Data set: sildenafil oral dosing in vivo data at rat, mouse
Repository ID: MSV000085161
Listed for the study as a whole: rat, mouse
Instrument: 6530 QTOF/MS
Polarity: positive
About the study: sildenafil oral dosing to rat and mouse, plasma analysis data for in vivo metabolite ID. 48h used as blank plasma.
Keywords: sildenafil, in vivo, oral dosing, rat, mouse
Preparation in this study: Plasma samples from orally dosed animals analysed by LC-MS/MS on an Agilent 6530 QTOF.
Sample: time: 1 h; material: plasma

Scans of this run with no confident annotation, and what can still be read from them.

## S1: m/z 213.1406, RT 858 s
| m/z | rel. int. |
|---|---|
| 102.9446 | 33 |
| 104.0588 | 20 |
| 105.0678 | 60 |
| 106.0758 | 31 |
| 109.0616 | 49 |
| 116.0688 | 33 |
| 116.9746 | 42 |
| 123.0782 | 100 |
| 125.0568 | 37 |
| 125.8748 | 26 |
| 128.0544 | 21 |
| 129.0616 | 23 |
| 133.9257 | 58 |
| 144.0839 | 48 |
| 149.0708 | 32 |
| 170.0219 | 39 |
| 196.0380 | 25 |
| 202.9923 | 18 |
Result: No confident formula. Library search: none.

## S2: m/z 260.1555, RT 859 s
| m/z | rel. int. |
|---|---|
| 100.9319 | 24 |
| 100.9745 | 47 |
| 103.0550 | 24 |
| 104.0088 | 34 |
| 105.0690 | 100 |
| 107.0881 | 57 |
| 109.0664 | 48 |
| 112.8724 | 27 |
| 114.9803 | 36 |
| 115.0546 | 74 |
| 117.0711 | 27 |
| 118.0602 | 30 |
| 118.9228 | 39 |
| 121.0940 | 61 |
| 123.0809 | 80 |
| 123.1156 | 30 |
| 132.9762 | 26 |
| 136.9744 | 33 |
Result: No confident formula. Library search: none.

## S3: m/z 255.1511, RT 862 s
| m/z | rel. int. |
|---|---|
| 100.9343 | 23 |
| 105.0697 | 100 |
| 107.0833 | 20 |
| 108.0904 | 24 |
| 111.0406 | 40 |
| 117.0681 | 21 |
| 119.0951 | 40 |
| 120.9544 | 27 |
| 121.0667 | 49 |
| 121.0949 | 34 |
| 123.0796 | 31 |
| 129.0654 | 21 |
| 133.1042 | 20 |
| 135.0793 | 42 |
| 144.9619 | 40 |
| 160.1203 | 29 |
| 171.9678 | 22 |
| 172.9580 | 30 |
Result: Low-mass fragments fit 105.0697 C8H9+. No confident formula. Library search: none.

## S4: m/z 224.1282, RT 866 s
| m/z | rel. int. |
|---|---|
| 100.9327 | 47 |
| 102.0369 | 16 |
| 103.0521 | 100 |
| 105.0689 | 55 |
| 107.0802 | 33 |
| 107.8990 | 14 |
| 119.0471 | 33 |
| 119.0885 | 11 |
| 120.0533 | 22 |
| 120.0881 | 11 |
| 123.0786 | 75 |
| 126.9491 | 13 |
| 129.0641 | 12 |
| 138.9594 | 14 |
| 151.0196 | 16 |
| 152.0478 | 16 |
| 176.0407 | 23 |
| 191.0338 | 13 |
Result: Ion formula probably C12H18NO3+. Some main peaks are unassigned, so the spectrum may be mixed.

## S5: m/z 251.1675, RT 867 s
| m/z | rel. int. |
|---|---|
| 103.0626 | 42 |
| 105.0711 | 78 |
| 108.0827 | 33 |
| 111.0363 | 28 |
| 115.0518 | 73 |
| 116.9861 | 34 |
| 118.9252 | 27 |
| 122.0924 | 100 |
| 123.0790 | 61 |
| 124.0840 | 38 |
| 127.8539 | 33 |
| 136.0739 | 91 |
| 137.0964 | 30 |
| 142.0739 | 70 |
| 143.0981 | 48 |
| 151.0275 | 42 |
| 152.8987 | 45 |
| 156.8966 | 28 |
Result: No confident formula. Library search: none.

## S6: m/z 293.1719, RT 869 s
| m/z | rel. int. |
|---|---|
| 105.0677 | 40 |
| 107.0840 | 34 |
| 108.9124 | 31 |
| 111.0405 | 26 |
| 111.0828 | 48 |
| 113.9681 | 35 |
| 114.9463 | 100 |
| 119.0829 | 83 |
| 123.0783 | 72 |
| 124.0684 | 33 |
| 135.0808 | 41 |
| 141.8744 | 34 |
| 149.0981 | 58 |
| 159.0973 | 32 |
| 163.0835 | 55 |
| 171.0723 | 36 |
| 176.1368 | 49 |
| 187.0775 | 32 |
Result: No confident formula. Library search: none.

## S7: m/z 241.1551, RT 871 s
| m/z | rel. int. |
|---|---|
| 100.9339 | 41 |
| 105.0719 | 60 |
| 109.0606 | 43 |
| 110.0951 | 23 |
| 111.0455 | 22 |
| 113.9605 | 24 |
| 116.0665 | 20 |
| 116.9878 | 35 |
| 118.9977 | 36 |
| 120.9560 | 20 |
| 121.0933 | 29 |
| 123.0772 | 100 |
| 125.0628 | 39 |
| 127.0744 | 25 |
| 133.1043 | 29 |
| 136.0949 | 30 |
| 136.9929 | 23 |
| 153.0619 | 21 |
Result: Ion formula probably C12H21N2O3+. Some main peaks are unassigned, so the spectrum may be mixed.

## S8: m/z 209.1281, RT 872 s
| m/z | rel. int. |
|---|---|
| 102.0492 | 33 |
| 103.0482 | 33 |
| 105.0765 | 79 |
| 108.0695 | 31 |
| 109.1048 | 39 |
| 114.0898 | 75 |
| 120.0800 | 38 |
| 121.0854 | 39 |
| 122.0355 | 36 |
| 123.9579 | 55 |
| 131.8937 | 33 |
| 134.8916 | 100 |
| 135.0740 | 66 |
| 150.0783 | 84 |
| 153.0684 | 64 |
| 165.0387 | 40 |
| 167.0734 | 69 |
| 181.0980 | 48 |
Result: Ion formula probably C11H17N2O2+. Some main peaks are unassigned, so the spectrum may be mixed.

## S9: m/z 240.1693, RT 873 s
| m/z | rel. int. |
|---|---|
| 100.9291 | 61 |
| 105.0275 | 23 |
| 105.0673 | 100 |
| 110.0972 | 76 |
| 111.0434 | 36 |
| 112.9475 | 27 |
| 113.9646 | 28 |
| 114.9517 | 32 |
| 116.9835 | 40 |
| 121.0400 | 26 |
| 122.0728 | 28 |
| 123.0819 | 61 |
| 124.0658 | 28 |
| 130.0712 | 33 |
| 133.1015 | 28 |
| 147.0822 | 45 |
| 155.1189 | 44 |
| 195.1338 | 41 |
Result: Low-mass fragments fit 133.1015 C10H13+. No confident formula. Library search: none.

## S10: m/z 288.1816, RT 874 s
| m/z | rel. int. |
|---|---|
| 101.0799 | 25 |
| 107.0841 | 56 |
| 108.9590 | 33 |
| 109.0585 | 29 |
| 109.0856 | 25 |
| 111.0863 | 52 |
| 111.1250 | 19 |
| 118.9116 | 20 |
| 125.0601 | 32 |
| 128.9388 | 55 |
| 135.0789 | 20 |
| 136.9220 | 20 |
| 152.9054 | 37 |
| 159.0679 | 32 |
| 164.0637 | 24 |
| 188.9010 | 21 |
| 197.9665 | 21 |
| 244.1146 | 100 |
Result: Low-mass fragments fit 125.0601 C7H9O2+. No confident formula. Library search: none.

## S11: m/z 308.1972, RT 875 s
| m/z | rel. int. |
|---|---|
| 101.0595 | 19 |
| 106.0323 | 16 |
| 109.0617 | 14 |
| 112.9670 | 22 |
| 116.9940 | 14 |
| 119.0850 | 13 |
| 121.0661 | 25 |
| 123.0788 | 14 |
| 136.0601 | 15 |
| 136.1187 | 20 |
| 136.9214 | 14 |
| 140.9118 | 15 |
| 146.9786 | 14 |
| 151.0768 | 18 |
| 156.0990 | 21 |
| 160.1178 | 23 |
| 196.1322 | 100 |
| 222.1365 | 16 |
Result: Low-mass fragments fit 119.0850 C9H11+. No confident formula. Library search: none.

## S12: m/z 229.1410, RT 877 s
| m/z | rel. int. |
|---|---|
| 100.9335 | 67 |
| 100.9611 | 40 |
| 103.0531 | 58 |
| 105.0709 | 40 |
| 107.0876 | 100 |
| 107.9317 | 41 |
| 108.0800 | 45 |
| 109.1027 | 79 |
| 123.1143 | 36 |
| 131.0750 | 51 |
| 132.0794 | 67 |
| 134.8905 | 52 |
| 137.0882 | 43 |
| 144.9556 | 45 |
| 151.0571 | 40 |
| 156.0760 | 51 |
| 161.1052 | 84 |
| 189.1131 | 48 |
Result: No confident formula. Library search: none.

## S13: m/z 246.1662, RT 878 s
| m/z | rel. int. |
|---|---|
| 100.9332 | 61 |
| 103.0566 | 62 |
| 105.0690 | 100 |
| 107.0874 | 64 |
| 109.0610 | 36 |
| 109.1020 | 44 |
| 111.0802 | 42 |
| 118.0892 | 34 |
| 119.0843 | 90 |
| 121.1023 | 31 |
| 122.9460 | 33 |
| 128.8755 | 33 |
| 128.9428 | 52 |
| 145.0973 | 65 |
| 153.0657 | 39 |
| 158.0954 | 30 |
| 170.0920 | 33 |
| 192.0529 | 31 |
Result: Low-mass fragments fit 109.1020 C8H13+. No confident formula. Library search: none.

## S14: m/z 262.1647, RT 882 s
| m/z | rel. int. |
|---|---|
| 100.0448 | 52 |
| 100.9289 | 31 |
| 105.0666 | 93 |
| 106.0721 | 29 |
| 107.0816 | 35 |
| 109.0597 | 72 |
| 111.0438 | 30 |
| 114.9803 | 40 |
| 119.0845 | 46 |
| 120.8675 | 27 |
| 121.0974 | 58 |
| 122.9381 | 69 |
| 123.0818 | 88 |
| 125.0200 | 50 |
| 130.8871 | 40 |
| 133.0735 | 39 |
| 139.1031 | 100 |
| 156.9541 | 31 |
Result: Ion formula probably C12H24NO5+. Some main peaks are unassigned, so the spectrum may be mixed.

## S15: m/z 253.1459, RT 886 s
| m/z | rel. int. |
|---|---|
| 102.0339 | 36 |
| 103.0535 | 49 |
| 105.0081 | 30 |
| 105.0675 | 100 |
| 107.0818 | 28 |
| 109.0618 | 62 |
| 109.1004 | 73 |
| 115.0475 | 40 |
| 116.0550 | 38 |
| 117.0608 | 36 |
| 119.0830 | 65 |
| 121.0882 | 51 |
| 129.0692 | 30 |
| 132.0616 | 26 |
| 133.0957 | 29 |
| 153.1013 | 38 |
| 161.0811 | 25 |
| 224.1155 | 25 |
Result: Low-mass fragments fit 102.0339 C7H4N+. No confident formula. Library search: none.
